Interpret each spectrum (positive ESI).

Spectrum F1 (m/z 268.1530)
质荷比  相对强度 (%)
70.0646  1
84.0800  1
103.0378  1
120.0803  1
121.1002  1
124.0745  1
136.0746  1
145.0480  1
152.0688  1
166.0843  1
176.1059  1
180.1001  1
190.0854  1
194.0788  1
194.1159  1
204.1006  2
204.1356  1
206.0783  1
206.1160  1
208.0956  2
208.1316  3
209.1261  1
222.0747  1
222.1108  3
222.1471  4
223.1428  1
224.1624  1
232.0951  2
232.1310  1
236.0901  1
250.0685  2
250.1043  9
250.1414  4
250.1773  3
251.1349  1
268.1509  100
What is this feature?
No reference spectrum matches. Formula: undetermined. Precursor loses H2O to 250.1414, CH2O2 to 222.1471, C2H6O to 222.1108, C2H4O2 to 208.1316. Fragments with one fitting formula: 136.0746 C8H10NO+, 121.1002 C9H13+, 120.0803 C8H10N+, 84.0800 C5H10N+, 70.0646 C4H8N+. RT = 148 s

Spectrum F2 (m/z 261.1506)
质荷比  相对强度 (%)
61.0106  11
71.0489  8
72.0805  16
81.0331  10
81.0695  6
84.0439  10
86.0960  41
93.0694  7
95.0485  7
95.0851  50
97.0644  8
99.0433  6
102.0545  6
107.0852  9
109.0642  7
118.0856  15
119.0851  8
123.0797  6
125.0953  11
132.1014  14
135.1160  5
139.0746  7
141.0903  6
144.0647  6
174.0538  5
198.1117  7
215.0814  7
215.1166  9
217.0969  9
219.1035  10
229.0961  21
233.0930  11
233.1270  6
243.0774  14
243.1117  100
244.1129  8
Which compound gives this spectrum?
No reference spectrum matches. Formula: undetermined. Precursor loses C3H6 to 219.1035. Fragments with one fitting formula: 141.0903 C8H13O2+, 125.0953 C8H13O+, 99.0433 C5H7O2+, 97.0644 C6H9O+, 95.0851 C7H11+, 81.0695 C6H9+, 71.0489 C4H7O+. RT = 148 s

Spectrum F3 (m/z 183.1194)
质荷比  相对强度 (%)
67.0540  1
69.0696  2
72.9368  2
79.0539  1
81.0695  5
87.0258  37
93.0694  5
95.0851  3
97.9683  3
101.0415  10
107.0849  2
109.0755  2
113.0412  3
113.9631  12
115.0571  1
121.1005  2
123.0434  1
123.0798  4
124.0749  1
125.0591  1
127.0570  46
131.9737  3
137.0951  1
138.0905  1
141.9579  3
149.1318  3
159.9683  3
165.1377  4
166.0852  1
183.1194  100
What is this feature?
Best ion formula, uncertain: C11H19S+. RT = 149 s.
Peak formulas, by exact mass: 183.1194 C11H19S+ (precursor); 149.1318 C11H17+ (loss of H2S); 127.0570 C7H11S+ (loss of C4H8); 113.0412 C6H9S+ (loss of C5H10); 101.0415 C5H9S+ (loss of C6H10); 95.0851 C7H11+ (loss of C4H8S); 93.0694 C7H9+ (loss of C4H10S); 87.0258 C4H7S+ (loss of C7H12); 81.0695 C6H9+

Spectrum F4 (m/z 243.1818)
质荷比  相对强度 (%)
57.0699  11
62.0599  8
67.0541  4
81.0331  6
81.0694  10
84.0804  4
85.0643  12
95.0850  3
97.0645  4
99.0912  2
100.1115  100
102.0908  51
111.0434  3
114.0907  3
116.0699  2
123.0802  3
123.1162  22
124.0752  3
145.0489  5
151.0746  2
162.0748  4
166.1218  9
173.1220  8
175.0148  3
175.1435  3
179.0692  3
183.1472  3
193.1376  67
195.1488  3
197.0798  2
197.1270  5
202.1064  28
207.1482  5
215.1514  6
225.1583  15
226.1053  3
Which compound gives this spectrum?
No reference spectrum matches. Formula: undetermined. Fragments with one fitting formula: 166.1218 C10H16NO+, 123.1162 C9H15+, 102.0908 C5H12NO+, 100.1115 C6H14N+, 81.0694 C6H9+, 62.0599 C2H8NO+, 57.0699 C4H9+. RT = 149 s

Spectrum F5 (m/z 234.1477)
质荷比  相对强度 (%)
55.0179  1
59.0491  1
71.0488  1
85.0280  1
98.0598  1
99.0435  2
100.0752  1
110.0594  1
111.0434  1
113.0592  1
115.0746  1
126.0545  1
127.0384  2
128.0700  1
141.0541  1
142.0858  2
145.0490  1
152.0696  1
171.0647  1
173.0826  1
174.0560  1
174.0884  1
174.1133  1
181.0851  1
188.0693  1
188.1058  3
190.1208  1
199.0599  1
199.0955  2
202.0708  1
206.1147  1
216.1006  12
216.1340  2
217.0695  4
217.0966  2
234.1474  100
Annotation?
Best ion formula, uncertain: C14H20NO2+. RT = 150 s

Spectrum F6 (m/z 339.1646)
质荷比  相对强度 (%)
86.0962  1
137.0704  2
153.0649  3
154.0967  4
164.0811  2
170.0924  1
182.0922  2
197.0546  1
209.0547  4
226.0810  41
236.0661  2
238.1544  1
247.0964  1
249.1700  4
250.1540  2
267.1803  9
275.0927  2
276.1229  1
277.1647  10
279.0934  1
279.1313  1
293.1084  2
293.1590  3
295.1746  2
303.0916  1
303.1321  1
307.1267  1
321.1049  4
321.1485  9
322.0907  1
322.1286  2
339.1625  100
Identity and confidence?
Best ion formula, uncertain: C15H23N4O5+. RT = 150 s.
Peak formulas, by exact mass: 339.1625 C15H23N4O5+ (precursor); 295.1746 C14H23N4O3+ (loss of CO2); 293.1590 C14H21N4O3+ (loss of CH2O2); 277.1647 C14H21N4O2+ (loss of CH2O3); 267.1803 C13H23N4O2+ (loss of C2O3); 250.1540 C13H20N3O2+ (loss of C2H3NO3); 249.1700 C13H21N4O+ (loss of C2H2O4); 236.0661 C10H10N3O4+; 226.0810 C9H12N3O4+; 209.0547 C9H9N2O4+; 164.0811 C8H10N3O+; 154.0967 C7H12N3O+; 153.0649 C7H9N2O2+; 137.0704 C7H9N2O+

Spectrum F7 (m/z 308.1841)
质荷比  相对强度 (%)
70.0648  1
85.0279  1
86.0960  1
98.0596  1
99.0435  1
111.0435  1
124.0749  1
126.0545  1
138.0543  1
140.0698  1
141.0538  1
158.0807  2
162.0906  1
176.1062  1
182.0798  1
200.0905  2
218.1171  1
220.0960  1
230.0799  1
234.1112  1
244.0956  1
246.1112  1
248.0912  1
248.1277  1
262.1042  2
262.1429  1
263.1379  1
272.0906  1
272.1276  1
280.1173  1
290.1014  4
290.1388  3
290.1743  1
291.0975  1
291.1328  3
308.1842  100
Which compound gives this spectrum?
Best ion formula, uncertain: C17H26NO4+. This scan alone may not settle the call. RT = 151 s.
Peak formulas, by exact mass: 308.1842 C17H26NO4+ (precursor); 290.1743 C17H24NO3+ (loss of H2O); 262.1429 C15H20NO3+ (loss of C2H6O); 248.1277 C14H18NO3+ (loss of C3H8O); 246.1112 C14H16NO3+ (loss of C3H10O); 234.1112 C13H16NO3+ (loss of C4H10O); 220.0960 C12H14NO3+ (loss of C5H12O); 218.1171 C13H16NO2+ (loss of C4H10O2); 200.0905 C9H14NO4+; 182.0798 C9H12NO3+; 176.1062 C11H14NO+; 162.0906 C10H12NO+; 158.0807 C7H12NO3+; 141.0538 C7H9O3+; 140.0698 C7H10NO2+; 138.0543 C7H8NO2+; 126.0545 C6H8NO2+; 124.0749 C7H10NO+; 111.0435 C6H7O2+; 99.0435 C5H7O2+; 98.0596 C5H8NO+; 86.0960 C5H12N+; 85.0279 C4H5O2+; 70.0648 C4H8N+

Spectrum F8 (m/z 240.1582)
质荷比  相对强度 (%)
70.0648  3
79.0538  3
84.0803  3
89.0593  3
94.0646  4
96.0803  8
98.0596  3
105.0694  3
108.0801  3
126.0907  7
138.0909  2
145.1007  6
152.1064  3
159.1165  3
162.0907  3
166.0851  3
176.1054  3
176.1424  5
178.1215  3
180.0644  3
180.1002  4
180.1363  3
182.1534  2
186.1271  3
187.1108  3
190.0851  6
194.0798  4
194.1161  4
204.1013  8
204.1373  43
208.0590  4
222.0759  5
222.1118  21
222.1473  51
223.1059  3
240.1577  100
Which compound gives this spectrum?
Likely formula C13H21NO3 ([M+H]+, ion C13H22NO3+). RT = 151 s.
Peak formulas, by exact mass: 240.1577 C13H22NO3+ (precursor); 222.1473 C13H20NO2+ (loss of H2O); 204.1373 C13H18NO+ (loss of 2 H2O); 194.1161 C11H16NO2+ (loss of C2H6O); 187.1108 C13H15O+ (loss of 2 H2O + NH3); 186.1271 C13H16N+ (loss of 3 H2O); 182.1534 C11H20NO+ (loss of C2H2O2); 180.1002 C10H14NO2+ (loss of C3H8O); 178.1215 C11H16NO+ (loss of C2H6O2); 176.1424 C12H18N+ (loss of CH2O2 + H2O); 176.1054 C11H14NO+ (loss of C2H8O2); 166.0851 C9H12NO2+ (loss of C4H10O); 162.0907 C10H12NO+ (loss of C3H10O2); 159.1165 C12H15+ (loss of CH7NO3); 152.1064 C9H14NO+ (loss of C4H8O2); 145.1007 C11H13+ (loss of C2H9NO3); 138.0909 C8H12NO+; 126.0907 C7H12NO+; 108.0801 C7H10N+; 105.0694 C8H9+; 98.0596 C5H8NO+; 96.0803 C6H10N+; 94.0646 C6H8N+; 84.0803 C5H10N+; 79.0538 C6H7+; 70.0648 C4H8N+

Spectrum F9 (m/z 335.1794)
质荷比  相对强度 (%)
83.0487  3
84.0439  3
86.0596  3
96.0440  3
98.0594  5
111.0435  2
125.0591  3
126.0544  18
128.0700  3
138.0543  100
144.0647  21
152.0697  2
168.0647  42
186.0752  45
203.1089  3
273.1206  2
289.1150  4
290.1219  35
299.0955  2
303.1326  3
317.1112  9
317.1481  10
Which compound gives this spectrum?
Best ion formula, uncertain: C14H27N2O7+. Likely class: Organooxygen compounds. RT = 152 s.
Peak formulas, by exact mass: 290.1219 C12H20NO7+ (loss of C2H7N); 186.0752 C8H12NO4+; 168.0647 C8H10NO3+; 144.0647 C6H10NO3+; 138.0543 C7H8NO2+; 126.0544 C6H8NO2+; 98.0594 C5H8NO+

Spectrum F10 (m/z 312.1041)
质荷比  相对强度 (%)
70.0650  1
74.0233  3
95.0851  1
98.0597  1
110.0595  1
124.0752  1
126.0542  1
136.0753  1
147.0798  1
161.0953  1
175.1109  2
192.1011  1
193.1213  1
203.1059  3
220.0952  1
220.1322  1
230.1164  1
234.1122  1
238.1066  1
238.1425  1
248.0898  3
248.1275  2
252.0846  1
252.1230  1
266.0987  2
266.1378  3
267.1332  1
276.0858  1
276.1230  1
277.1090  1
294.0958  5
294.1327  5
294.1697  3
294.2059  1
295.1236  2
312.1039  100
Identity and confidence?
Best ion formula, uncertain: C12H19NNaO7+. This ion alone may not settle the call. RT = 152 s

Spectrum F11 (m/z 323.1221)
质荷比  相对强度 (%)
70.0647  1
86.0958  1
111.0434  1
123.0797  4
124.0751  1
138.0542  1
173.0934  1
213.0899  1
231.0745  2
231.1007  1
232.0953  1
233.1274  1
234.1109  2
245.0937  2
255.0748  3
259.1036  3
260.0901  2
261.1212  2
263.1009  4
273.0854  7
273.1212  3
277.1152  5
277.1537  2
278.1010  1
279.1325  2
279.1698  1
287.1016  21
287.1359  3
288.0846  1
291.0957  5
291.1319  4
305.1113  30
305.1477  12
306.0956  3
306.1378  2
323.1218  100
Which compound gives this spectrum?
Likely formula C15H18N2O6 ([M+H]+, ion C15H19N2O6+). RT = 153 s.
Peak formulas, by exact mass: 323.1218 C15H19N2O6+ (precursor); 306.0956 C15H16NO6+ (loss of NH3); 305.1113 C15H17N2O5+ (loss of H2O); 291.0957 C14H15N2O5+ (loss of CH4O); 288.0846 C15H14NO5+ (loss of H2O + NH3); 287.1016 C15H15N2O4+ (loss of 2 H2O); 279.1325 C14H19N2O4+ (loss of CO2); 278.1010 C14H16NO5+ (loss of CH3NO); 273.0854 C14H13N2O4+ (loss of CH6O2); 263.1009 C13H15N2O4+ (loss of C2H4O2); 261.1212 C14H17N2O3+ (loss of CH2O3); 260.0901 C14H14NO4+ (loss of CH5NO2); 255.0748 C14H11N2O3+ (loss of CH8O3); 234.1109 C13H16NO3+ (loss of C2H3NO3); 233.1274 C13H17N2O2+ (loss of C2H2O4); 232.0953 C13H14NO3+ (loss of C2H5NO3); 231.1007 C14H15O3+ (loss of CH4N2O3); 231.0745 C12H11N2O3+ (loss of C3H8O3); 213.0899 C14H13O2+; 124.0751 C7H10NO+; 123.0797 C8H11O+; 70.0647 C4H8N+

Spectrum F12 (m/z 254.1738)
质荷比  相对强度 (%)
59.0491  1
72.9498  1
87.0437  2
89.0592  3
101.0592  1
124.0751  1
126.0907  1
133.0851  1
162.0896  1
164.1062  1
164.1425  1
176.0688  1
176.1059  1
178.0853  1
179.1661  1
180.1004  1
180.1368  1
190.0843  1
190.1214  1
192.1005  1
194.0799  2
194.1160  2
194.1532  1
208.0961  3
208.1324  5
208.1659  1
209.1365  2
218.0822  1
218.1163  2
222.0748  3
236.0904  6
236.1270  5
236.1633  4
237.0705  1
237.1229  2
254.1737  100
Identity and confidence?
Likely formula C14H23NO3 ([M+H]+, ion C14H24NO3+). This scan alone may not settle the call. RT = 153 s.
Peak formulas, by exact mass: 254.1737 C14H24NO3+ (precursor); 236.1633 C14H22NO2+ (loss of H2O); 208.1324 C12H18NO2+ (loss of C2H6O); 194.1532 C12H20NO+ (loss of C2H4O2); 194.1160 C11H16NO2+ (loss of C3H8O); 192.1005 C11H14NO2+ (loss of C3H10O); 190.1214 C12H16NO+ (loss of C2H8O2); 180.1368 C11H18NO+ (loss of C3H6O2); 180.1004 C10H14NO2+ (loss of C4H10O); 176.1059 C11H14NO+ (loss of C3H10O2); 164.1425 C11H18N+ (loss of C3H6O3); 164.1062 C10H14NO+ (loss of C4H10O2); 126.0907 C7H12NO+; 124.0751 C7H10NO+; 101.0592 C5H9O2+; 87.0437 C4H7O2+; 59.0491 C3H7O+

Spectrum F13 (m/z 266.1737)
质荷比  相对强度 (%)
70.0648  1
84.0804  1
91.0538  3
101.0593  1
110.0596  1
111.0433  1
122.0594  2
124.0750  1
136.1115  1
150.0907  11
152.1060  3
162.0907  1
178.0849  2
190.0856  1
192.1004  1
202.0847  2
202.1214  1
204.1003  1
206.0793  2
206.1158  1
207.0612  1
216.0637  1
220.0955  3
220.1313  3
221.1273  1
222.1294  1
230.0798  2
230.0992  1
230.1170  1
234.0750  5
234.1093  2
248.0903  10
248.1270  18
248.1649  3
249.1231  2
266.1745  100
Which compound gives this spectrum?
Likely formula C15H23NO3 ([M+H]+, ion C15H24NO3+). RT = 153 s

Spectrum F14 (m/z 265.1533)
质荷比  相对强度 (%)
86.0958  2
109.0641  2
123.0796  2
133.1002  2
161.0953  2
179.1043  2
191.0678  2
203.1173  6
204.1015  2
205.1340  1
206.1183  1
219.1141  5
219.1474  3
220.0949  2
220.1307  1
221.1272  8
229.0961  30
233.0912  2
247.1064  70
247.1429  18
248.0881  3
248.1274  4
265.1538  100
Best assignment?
Composition C14H21N2O3+; not identified further. This scan alone may not settle the call. RT = 154 s

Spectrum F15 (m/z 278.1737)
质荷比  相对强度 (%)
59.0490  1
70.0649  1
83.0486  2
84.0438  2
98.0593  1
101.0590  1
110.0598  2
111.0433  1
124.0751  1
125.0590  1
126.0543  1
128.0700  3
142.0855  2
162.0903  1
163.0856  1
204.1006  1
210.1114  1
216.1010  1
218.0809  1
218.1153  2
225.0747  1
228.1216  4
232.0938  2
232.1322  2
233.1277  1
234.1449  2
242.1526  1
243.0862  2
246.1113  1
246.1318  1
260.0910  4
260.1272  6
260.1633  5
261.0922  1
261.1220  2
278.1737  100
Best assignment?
Best ion formula, uncertain: C16H24NO3+. RT = 154 s.
Peak formulas, by exact mass: 278.1737 C16H24NO3+ (precursor); 260.1633 C16H22NO2+ (loss of H2O); 242.1526 C16H20NO+ (loss of 2 H2O); 232.1322 C14H18NO2+ (loss of C2H6O); 216.1010 C13H14NO2+ (loss of C3H10O); 210.1114 C11H16NO3+ (loss of C5H8); 204.1006 C12H14NO2+ (loss of C4H10O); 162.0903 C10H12NO+; 142.0855 C7H12NO2+; 128.0700 C6H10NO2+; 126.0543 C6H8NO2+; 125.0590 C7H9O2+; 124.0751 C7H10NO+; 111.0433 C6H7O2+; 110.0598 C6H8NO+; 101.0590 C5H9O2+; 98.0593 C5H8NO+; 84.0438 C4H6NO+; 83.0486 C5H7O+; 70.0649 C4H8N+; 59.0490 C3H7O+

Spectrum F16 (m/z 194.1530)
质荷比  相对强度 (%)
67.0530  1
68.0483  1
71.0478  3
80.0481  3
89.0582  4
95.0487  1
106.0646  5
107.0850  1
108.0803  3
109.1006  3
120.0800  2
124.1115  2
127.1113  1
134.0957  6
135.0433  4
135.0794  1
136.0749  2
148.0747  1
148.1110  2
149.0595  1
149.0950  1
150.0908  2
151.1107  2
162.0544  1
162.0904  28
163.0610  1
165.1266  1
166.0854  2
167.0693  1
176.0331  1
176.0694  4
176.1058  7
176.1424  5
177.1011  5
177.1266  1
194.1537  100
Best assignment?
Likely formula C12H19NO ([M+H]+, ion C12H20NO+). RT = 155 s

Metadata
Source given for the study: environmental samples
Material: algae extract 45% in marine DOM
Extract: PPL solid-phase extraction
Method: laboratory 30
Project: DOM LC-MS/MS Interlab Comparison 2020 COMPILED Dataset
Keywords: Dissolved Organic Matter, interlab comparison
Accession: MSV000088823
